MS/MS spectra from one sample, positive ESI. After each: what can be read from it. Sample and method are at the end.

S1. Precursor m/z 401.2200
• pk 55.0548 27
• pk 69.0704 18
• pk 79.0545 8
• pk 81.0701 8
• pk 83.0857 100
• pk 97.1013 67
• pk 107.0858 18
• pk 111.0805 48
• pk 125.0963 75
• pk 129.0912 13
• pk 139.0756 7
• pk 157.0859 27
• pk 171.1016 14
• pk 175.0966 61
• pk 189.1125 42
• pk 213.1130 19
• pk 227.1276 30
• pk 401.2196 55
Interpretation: Tentative composition C20H33O8+. (p = 0.70). Retention time: 2.9 min.
Peak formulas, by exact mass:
- 401.2196 C20H33O8+ (precursor)
- 227.1276 C12H19O4+
- 213.1130 C11H17O4+
- 189.1125 C9H17O4+
- 175.0966 C8H15O4+
- 171.1016 C9H15O3+
- 157.0859 C8H13O3+
- 139.0756 C8H11O2+
- 129.0912 C7H13O2+
- 125.0963 C8H13O+
- 111.0805 C7H11O+
- 107.0858 C8H11+
- 97.1013 C7H13+
- 83.0857 C6H11+
- 81.0701 C6H9+
- 79.0545 C6H7+
- 69.0704 C5H9+
- 55.0548 C4H7+

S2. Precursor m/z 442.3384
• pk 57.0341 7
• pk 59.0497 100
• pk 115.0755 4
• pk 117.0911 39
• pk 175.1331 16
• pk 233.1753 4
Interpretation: [M+NH4]+ of C21H44O8, probably PPG (7), CC(O)COC(C)COC(C)COC(C)COC(C)COC(C)COC(C)CO. Likely class: Organooxygen compounds. (p = 0.86). Retention time: 2.9 min.
Chance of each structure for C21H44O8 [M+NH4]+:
- 0.86 PPG (7), CC(O)COC(C)COC(C)COC(C)COC(C)COC(C)COC(C)CO
- 0.03 CC(O)COCC(C)OCC(C)OCC(C)OCC(C)OCC(C)OCC(C)O
- 0.11 other
Peak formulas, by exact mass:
- 233.1753 C12H25O4+
- 175.1331 C9H19O3+
- 117.0911 C6H13O2+
- 115.0755 C6H11O2+
- 59.0497 C3H7O+
- 57.0341 C3H5O+

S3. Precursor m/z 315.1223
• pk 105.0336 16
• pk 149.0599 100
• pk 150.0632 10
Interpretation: [M+H]+ of C18H18O5, probably Diethylene glycol dibenzoate, O=C(OCCOCCOC(=O)c1ccccc1)c1ccccc1. (p = 0.84). Retention time: 2.9 min.
Chance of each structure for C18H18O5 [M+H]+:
- 0.84 Diethylene glycol dibenzoate, O=C(OCCOCCOC(=O)c1ccccc1)c1ccccc1
- 0.16 other
Peak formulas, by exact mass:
- 149.0599 C9H9O2+ (piece *CCOC(=O)c1ccccc1)
- 105.0336 C7H5O+ benzoyl

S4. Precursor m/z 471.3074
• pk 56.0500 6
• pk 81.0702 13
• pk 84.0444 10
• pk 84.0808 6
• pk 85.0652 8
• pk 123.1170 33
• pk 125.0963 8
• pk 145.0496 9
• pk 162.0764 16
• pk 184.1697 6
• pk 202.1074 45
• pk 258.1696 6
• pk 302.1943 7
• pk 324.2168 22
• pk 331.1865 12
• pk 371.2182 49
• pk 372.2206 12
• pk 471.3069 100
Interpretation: Tentative composition C24H43N2O7+. (p = 0.78). Retention time: 2.9 min.
Peak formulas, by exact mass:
- 471.3069 C24H43N2O7+ (precursor)
- 371.2182 C18H31N2O6+
- 331.1865 C15H27N2O6+
- 324.2168 C18H30NO4+
- 258.1696 C13H24NO4+
- 202.1074 C9H16NO4+
- 184.1697 C11H22NO+
- 162.0764 C6H12NO4+
- 145.0496 C6H9O4+
- 125.0963 C8H13O+
- 123.1170 C9H15+
- 85.0652 C5H9O+
- 84.0808 C5H10N+
- 84.0444 C4H6NO+
- 81.0702 C6H9+
- 56.0500 C3H6N+

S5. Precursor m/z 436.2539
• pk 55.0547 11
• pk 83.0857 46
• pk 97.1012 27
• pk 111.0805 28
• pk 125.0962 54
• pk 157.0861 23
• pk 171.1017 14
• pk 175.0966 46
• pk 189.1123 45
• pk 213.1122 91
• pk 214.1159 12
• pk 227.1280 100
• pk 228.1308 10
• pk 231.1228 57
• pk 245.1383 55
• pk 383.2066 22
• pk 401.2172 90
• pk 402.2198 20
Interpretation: Tentative composition C20H38NO9+. Retention time: 2.9 min.
Peak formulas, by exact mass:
- 401.2172 C20H33O8+ (loss of H2O + NH3)
- 383.2066 C20H31O7+ (loss of 2 H2O + NH3)
- 245.1383 C12H21O5+
- 231.1228 C11H19O5+
- 227.1280 C12H19O4+
- 213.1122 C11H17O4+
- 189.1123 C9H17O4+
- 175.0966 C8H15O4+
- 171.1017 C9H15O3+
- 157.0861 C8H13O3+
- 125.0962 C8H13O+
- 111.0805 C7H11O+
- 97.1012 C7H13+
- 83.0857 C6H11+
- 55.0547 C4H7+

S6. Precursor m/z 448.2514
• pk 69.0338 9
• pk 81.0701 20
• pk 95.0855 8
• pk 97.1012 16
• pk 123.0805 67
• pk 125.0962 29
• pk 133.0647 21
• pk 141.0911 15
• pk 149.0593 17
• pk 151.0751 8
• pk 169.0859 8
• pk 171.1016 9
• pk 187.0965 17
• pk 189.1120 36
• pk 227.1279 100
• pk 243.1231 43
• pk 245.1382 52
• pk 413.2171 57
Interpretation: Tentative composition C21H38NO9+. Retention time: 2.9 min.
Peak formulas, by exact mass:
- 413.2171 C21H33O8+ (loss of H2O + NH3)
- 245.1382 C12H21O5+
- 243.1231 C12H19O5+
- 227.1279 C12H19O4+
- 189.1120 C9H17O4+
- 187.0965 C9H15O4+
- 171.1016 C9H15O3+
- 169.0859 C9H13O3+
- 151.0751 C9H11O2+
- 149.0593 C9H9O2+
- 141.0911 C8H13O2+
- 133.0647 C9H9O+
- 125.0962 C8H13O+
- 123.0805 C8H11O+
- 97.1012 C7H13+
- 95.0855 C7H11+
- 81.0701 C6H9+
- 69.0338 C4H5O+

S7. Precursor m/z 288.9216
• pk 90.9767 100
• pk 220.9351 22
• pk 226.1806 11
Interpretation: Likely inorganic or metal-containing ion. A better scan would help confirm this. (p = 0.78). Retention time: 2.9 min.

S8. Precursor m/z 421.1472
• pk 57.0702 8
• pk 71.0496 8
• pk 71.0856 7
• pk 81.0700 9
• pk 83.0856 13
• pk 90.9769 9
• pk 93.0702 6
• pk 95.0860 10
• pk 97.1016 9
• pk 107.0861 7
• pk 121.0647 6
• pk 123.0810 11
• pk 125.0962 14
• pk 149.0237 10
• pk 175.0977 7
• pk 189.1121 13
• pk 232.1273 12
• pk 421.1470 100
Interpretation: Ion C19H26NaO9+, likely [M+Na]+ of C19H26O9; structure open. Likely class: Benzene and substituted derivatives. Another ion of the same compound would help confirm this. (p = 0.84). Retention time: 2.9 min.
Peak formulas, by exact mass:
- 421.1470 C19H26NaO9+ (precursor)
- 189.1121 C9H17O4+
- 149.0237 C8H5O3+
- 125.0962 C8H13O+
- 123.0810 C8H11O+
- 121.0647 C8H9O+
- 107.0861 C8H11+
- 97.1016 C7H13+
- 95.0860 C7H11+
- 93.0702 C7H9+
- 83.0856 C6H11+
- 81.0700 C6H9+
- 71.0856 C5H11+
- 71.0496 C4H7O+
- 57.0702 C4H9+

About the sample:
Instrument: Q Exactive
Study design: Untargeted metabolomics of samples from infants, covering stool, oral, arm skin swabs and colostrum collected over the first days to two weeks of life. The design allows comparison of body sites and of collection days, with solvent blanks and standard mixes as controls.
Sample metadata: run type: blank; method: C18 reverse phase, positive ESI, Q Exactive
